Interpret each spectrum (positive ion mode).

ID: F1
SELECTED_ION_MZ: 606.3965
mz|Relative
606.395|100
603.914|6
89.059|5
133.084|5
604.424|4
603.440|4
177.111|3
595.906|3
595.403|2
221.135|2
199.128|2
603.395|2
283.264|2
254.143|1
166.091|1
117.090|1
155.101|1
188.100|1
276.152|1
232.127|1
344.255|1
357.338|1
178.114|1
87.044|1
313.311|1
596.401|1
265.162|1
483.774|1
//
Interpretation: By mass alone: 87.044 C4H7O2+. No confident formula. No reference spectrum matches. RT 7.4 min.

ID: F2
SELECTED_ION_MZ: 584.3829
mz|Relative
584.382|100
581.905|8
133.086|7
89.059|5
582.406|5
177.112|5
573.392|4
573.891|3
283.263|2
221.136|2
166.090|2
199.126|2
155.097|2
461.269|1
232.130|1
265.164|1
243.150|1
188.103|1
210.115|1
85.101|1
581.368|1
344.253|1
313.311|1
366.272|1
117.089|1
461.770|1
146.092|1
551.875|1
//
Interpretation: By mass alone: 146.092 C5H12N3O2+, 133.086 C6H13O3+, 89.059 C4H9O2+, 85.101 C6H13+. Possible markers: 133.086 (polyethylene glycol unit), 89.059 (polyethylene glycol unit). No confident formula. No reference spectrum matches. RT 7.5 min.

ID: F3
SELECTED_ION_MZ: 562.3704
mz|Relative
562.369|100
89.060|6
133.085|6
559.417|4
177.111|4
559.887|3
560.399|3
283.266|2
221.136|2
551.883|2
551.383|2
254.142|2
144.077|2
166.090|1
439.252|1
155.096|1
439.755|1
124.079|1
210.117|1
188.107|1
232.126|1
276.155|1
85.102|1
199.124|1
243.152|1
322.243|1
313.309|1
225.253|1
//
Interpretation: By mass alone: 144.077 C5H10N3O2+, 89.060 C4H9O2+, 85.102 C6H13+. Possible markers: 89.060 (polyethylene glycol unit). No confident formula. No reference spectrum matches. RT 7.5 min.

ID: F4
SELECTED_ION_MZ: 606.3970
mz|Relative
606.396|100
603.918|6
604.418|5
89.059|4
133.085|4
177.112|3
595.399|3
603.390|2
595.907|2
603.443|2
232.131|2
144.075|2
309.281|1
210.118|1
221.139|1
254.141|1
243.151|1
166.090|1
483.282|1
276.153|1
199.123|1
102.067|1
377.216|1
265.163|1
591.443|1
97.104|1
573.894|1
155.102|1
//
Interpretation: By mass alone: 89.059 C4H9O2+. Possible markers: 89.059 (polyethylene glycol unit). No confident formula. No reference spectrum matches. RT 7.5 min.

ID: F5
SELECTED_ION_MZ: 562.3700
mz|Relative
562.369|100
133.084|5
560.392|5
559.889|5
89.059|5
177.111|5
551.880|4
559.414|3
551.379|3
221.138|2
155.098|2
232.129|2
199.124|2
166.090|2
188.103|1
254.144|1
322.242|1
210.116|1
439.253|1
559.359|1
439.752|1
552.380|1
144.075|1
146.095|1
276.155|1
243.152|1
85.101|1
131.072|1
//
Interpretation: By mass alone: 89.059 C4H9O2+, 85.101 C6H13+. Possible markers: 89.059 (polyethylene glycol unit). No confident formula. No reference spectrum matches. RT 7.5 min.

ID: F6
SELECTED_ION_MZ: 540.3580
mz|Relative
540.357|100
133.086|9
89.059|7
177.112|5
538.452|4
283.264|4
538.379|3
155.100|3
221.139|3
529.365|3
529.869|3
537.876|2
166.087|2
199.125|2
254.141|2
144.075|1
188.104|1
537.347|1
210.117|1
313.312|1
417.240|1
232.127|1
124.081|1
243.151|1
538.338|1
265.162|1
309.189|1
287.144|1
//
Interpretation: Tentative composition C28H52NaO8+. What was isolated is the M+1 isotope of that ion. RT 7.5 min.

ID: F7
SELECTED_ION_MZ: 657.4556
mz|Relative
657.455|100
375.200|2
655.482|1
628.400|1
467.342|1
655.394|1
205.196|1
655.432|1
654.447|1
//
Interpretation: The ion is C34H66NaO10+. This scan alone may not settle the call. RT 7.5 min.

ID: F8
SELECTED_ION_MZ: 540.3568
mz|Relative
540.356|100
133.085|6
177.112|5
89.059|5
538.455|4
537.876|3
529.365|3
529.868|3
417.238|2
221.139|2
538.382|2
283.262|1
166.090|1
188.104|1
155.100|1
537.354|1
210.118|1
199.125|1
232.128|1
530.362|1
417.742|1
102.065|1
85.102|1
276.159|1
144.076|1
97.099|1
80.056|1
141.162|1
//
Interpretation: By mass alone: 144.076 C5H10N3O2+, 102.065 C3H8N3O+. No confident formula. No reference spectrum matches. RT 7.5 min.

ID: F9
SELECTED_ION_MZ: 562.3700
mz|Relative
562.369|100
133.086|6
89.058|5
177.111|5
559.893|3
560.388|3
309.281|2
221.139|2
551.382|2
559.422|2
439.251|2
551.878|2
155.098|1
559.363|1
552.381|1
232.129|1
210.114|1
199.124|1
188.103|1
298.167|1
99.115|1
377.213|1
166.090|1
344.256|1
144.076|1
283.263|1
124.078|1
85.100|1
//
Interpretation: By mass alone: 144.076 C5H10N3O2+, 133.086 C6H13O3+. Possible markers: 133.086 (polyethylene glycol unit). No confident formula. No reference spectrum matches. RT 7.5 min.

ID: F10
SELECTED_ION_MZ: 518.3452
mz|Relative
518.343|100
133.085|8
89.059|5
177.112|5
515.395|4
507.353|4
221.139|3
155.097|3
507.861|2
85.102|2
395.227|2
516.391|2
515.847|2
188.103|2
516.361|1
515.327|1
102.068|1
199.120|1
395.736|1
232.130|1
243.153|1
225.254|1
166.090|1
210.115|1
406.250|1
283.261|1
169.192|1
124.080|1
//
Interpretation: By mass alone: 89.059 C4H9O2+. Possible markers: 89.059 (polyethylene glycol unit). No confident formula. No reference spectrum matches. RT 7.5 min.

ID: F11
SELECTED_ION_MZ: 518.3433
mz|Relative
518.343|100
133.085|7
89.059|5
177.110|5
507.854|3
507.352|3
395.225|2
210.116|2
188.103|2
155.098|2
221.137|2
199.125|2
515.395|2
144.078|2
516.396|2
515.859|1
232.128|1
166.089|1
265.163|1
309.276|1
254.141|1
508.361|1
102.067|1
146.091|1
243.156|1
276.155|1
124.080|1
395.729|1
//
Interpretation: By mass alone: 89.059 C4H9O2+. Possible markers: 89.059 (polyethylene glycol unit). No confident formula. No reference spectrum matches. RT 7.5 min.

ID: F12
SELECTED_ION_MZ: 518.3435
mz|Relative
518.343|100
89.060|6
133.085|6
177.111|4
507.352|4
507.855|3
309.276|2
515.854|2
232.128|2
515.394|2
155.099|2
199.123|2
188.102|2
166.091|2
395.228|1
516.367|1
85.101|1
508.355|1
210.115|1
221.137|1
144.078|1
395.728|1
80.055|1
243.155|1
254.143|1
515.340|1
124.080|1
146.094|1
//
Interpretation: By mass alone: 89.060 C4H9O2+, 85.101 C6H13+. Possible markers: 89.060 (polyethylene glycol unit). No confident formula. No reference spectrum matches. RT 7.5 min.

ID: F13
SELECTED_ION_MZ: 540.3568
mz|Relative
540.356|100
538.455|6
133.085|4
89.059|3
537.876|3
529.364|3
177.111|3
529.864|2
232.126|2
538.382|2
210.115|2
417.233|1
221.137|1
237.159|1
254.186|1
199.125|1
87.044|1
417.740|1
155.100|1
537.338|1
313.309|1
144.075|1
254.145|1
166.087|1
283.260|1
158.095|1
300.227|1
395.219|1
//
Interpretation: By mass alone: 89.059 C4H9O2+, 87.044 C4H7O2+. Possible markers: 89.059 (polyethylene glycol unit). No confident formula. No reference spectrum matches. RT 7.5 min.

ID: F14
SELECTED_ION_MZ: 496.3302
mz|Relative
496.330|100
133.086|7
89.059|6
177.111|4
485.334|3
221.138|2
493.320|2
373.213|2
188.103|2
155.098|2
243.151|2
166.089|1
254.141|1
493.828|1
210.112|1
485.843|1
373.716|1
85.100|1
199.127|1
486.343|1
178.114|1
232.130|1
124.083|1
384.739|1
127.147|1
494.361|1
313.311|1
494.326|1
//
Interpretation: By mass alone: 133.086 C6H13O3+, 89.059 C4H9O2+. Possible markers: 133.086 (polyethylene glycol unit), 89.059 (polyethylene glycol unit). No confident formula. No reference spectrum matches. RT 7.5 min.

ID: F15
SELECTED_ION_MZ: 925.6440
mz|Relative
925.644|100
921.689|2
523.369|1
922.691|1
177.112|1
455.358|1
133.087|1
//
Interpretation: Tentative composition C46H94NaO16+. This ion alone may not settle the call. RT 7.5 min.

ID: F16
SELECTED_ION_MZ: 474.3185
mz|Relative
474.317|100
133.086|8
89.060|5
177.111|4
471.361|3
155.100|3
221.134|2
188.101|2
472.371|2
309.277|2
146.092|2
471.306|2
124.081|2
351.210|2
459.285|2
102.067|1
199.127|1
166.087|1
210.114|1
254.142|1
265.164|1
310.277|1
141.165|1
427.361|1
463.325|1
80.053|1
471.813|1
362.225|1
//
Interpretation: By mass alone: 146.092 C5H12N3O2+, 133.086 C6H13O3+, 89.060 C4H9O2+. Possible markers: 133.086 (polyethylene glycol unit), 89.060 (polyethylene glycol unit). No confident formula. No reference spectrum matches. RT 7.5 min.

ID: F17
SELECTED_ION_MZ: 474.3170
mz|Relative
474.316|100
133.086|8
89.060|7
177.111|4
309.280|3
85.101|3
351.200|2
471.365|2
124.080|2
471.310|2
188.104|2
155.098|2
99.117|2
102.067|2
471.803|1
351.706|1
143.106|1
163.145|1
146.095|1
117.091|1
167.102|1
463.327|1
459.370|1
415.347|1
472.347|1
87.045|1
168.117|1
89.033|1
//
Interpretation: By mass alone: 133.086 C6H13O3+, 117.091 C6H13O2+, 99.117 C7H15+, 89.060 C4H9O2+, 87.045 C4H7O2+, 85.101 C6H13+. Possible markers: 133.086 (polyethylene glycol unit), 89.060 (polyethylene glycol unit). No confident formula. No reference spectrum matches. RT 7.5 min.

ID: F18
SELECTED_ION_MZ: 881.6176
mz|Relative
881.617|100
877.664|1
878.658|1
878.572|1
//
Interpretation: The ion is C44H90NaO15+. This ion alone may not settle the call. RT 7.6 min.

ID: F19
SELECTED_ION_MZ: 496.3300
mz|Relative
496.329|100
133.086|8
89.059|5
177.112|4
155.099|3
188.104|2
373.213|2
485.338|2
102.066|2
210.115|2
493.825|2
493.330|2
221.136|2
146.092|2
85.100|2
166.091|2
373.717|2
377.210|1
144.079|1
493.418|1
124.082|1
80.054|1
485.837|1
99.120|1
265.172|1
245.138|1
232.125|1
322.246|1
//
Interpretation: By mass alone: 146.092 C5H12N3O2+, 133.086 C6H13O3+, 102.066 C3H8N3O+, 89.059 C4H9O2+. Possible markers: 133.086 (polyethylene glycol unit), 89.059 (polyethylene glycol unit). No confident formula. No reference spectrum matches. RT 7.6 min.
